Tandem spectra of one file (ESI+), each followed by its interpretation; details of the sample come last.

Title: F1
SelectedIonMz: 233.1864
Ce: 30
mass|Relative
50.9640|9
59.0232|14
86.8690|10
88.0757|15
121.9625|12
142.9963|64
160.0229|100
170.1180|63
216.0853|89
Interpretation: Ion formula probably C11H25N2O3+. Some main peaks are unassigned, so the spectrum may be mixed. Retention 11.8 min.

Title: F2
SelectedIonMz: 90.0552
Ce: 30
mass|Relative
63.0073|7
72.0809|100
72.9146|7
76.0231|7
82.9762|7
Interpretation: Ion formula probably C3H8NO2+. Some main peaks are unassigned, so the spectrum may be mixed. Retention 11.8 min.

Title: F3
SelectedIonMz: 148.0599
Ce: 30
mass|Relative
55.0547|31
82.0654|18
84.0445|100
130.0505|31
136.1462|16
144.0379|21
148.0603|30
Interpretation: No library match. Formula: undetermined. Losses from the precursor: CH2O2 + H2O to 84.0445. By mass alone: 130.0505 C5H8NO3+, 84.0445 C4H6NO+, 82.0654 C5H8N+. Often a marker: 84.0445 (glutamate or glutamine fragment); isomers are possible. Retention 11.8 min.

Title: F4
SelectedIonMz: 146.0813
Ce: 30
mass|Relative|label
55.0546|27|C4H7+
58.0654|4|C3H8N+
61.0109|25|
65.0056|4|
72.0809|100|C4H10N+
82.0650|22|C5H8N+
87.0262|17|
98.0601|14|C5H8NO+
99.8738|4|
101.0417|19|
112.1121|23|
129.0368|4|
129.1386|8|
Interpretation: Ion C6H12NO3+, likely [M+H]+ of C6H11NO3; structure open. Class: Carboxylic acids and derivatives. The spectrum may be mixed. Retention 11.8 min.
Ranked candidates for C6H11NO3 [M+H]+: 2-formamido-3-methylbutanoic acid, CC(C)C(NC=O)C(=O)O: 0.07; 3-amino-4-methyl-2-oxopentanoic acid, CC(C)C(N)C(=O)C(=O)O: 0.05; N-Isobutyrylglycine, CC(C)C(=O)NCC(=O)O: 0.04; not listed: 0.84

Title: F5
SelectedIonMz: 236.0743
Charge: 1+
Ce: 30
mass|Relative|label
77.9935|6|
141.0006|21|C6H5O2S+
171.0284|5|
175.0950|5|
216.0026|16|
219.0478|100|C12H11O2S+
Interpretation: Ion formula probably C12H14NO2S+. Retention 11.8 min.

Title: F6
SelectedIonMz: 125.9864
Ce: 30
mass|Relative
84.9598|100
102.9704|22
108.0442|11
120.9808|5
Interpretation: Likely calcium adduct ion: CaC3H4NO2+. Retention 11.8 min.

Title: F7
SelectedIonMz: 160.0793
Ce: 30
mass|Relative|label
53.0390|27|C4H5+
55.0544|4|
61.0109|11|C2H5S+
65.0059|14|CH5OS+
67.0544|21|C5H7+
69.0701|27|C5H9+
70.0653|6|C4H8N+
72.0809|42|C4H10N+
77.0386|11|C6H5+
79.0543|9|C6H7+
81.0337|3|
95.0493|100|C6H7O+
96.0809|75|C6H10N+
97.0557|2|
105.0450|44|
113.9639|2|
114.0549|5|
115.0578|14|C6H11S+
126.1279|7|
132.0658|6|
142.9961|63|
160.0791|64|C7H14NOS+ precursor
Interpretation: Tentatively 6-methylsulfinylhexanenitrile, C[S+]([O-])CCCCCC#N (C7H13NOS, [M+H]+). Retention 11.8 min.
Ranked candidates for C7H13NOS [M+H]+: 6-methylsulfinylhexanenitrile, C[S+]([O-])CCCCCC#N: 0.51; 6-(methylthio)hexanenitrile oxide, CSCCCCCC#[N+][O-]: 0.07; not listed: 0.42

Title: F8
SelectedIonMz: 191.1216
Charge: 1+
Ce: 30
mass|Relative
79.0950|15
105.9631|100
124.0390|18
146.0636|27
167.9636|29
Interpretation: Reads as inorganic or metal-containing ion. This scan alone may not settle the call. Retention 11.8 min.

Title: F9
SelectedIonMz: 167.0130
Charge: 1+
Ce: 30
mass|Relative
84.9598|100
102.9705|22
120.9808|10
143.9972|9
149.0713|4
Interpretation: Reads as inorganic or metal-containing ion. Retention 11.8 min.

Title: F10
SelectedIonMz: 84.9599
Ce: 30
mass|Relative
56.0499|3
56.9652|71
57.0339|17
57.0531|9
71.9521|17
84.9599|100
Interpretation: Reads as inorganic or metal-containing ion. Retention 11.8 min.

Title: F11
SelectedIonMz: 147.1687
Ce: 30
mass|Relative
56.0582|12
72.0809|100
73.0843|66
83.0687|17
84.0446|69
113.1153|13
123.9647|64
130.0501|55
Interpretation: Ion formula C7H20N3+; adduct and structure open. The selected precursor is its M+1 isotope peak. The spectrum may be mixed. Retention 11.8 min.

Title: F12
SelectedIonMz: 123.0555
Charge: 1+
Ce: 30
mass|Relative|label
80.0496|12|C5H6N+
96.0444|3|C5H6NO+
106.0287|1|C6H4NO+
123.0554|100|C6H7N2O+ precursor
Interpretation: [M+H]+ of C6H6N2O, probably Nicotinamide, NC(=O)c1cccnc1. Class: Pyridines and derivatives. Retention 11.8 min.
Ranked candidates for C6H6N2O [M+H]+: Nicotinamide, NC(=O)c1cccnc1: 0.75; not listed: 0.25

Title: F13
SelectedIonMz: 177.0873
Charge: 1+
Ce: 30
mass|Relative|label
56.0498|11|C3H6N+
88.0392|8|C3H6NO2+
102.0551|38|C4H8NO2+
114.0552|5|C5H8NO2+
131.0816|41|C5H11N2O2+
132.0656|45|C5H10NO3+
134.0450|12|C4H8NO4+
159.0766|28|C6H11N2O3+
160.0606|100|C6H10NO4+
177.0872|79|C6H13N2O4+ precursor
Interpretation: [M+H]+ of C6H12N2O4, probably 2-[2-aminoethyl(carboxymethyl)amino]acetic acid, NCCN(CC(=O)O)CC(=O)O. Class: Carboxylic acids and derivatives. Retention 11.8 min.
Ranked candidates for C6H12N2O4 [M+H]+: 2-[2-aminoethyl(carboxymethyl)amino]acetic acid, NCCN(CC(=O)O)CC(=O)O: 0.71; Ethylenediaminediacetic acid, O=C(O)CNCCNCC(=O)O: 0.04; not listed: 0.25

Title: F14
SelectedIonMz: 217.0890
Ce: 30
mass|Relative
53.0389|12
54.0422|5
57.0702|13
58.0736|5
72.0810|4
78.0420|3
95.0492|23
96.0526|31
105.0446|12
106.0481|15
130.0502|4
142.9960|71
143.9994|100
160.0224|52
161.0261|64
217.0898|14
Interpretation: Likely magnesium adduct ion: MgC4H16N3O4Na+. Retention 11.8 min.

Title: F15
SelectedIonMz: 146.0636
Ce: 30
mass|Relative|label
55.0545|28|C4H7+
58.9788|4|
61.0108|21|C2H5S+
65.0058|5|CH5OS+
72.0809|100|C4H10N+
81.0335|5|C5H5O+
82.0651|21|C5H8N+
87.0261|18|C4H7S+
95.0955|4|
98.0599|19|C5H8NO+
101.0418|22|C5H9S+
112.1123|37|
129.0369|5|C6H9OS+
129.1383|10|
146.0632|42|C6H12NOS+ precursor
Interpretation: Ion C6H12NOS+, likely [M+H]+ of C6H11NOS; structure open. Class: Sulfoxides. Retention 11.8 min.
Ranked candidates for C6H11NOS [M+H]+: 5-methylsulfinylpentyl nitrile, C[S+]([O-])CCCCC#N: 0.54; not listed: 0.46

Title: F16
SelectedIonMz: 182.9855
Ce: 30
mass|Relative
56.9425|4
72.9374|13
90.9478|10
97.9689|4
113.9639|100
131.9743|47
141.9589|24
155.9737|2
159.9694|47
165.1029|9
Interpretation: Reads as inorganic or metal-containing ion. Retention 11.8 min.

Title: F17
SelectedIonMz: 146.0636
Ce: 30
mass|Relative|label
55.0546|21|C4H7+
58.0656|6|C3H8N+
61.0109|25|C2H5S+
65.0058|6|CH5OS+
72.0810|100|C4H10N+
81.9280|7|
82.0653|22|C5H8N+
87.0262|12|C4H7S+
98.0602|13|C5H8NO+
101.0423|8|C5H9S+
112.1120|32|
115.9538|6|
122.9277|5|
129.1384|9|
146.0630|30|C6H12NOS+ precursor
Interpretation: Ion C6H12NOS+, likely [M+H]+ of C6H11NOS; structure open. The spectrum may be mixed. Retention 11.8 min.
Ranked candidates for C6H11NOS [M+H]+: 5-methylsulfinylpentyl nitrile, C[S+]([O-])CCCCC#N: 0.53; not listed: 0.47

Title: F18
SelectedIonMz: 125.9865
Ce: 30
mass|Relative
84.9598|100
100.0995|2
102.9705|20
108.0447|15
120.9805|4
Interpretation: Likely calcium adduct ion: CaC3H4NO2+. Retention 11.8 min.

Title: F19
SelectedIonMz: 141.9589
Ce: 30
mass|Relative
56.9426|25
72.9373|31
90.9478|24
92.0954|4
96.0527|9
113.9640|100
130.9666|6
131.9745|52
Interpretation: Reads as inorganic or metal-containing ion. Retention 11.8 min.

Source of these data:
Organism: Arabidopsis thaliana
Instrument: Thermo Q Exactive HF hybrid Orbitrap
Material: plant tissue
Method: HILIC amide, positive mode
Study: Arabidopsis Nit1 knockout metabolomics
Accession: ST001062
